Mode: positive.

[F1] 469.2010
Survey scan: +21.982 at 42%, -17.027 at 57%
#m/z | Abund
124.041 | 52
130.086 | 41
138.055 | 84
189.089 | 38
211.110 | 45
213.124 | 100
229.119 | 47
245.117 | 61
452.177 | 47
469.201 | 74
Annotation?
No confident formula. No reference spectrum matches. Eluted at 24 s.

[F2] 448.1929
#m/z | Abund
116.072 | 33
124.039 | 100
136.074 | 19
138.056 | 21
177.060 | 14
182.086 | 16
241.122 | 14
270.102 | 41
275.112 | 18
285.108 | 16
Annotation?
By mass alone: 138.056 C7H8NO2+, 116.072 C5H10NO2+. Candidate ion formulas, none certain: C22H30N3O5S+ (88% of fragment height). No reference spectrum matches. Eluted at 24 s.

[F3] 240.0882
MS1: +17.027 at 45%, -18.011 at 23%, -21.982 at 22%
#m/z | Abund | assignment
70.065 | 42 | C4H8N+ loss of C7H6O5
84.080 | 100 | C5H10N+ loss of C6H4O5
94.029 | 72 | C5H4NO+ loss of C6H10O4
95.061 | 41 | 
96.045 | 55 | C5H6NO+ loss of C6H8O4
114.066 | 42 | 
122.024 | 89 | C6H4NO2+ loss of C5H10O3
162.056 | 44 | C9H8NO2+ loss of C2H6O3
196.099 | 69 | C10H14NO3+ loss of CO2
198.114 | 65 | 
Which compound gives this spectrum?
Ion formula probably C11H14NO5+. (p = 0.83). Eluted at 25 s.
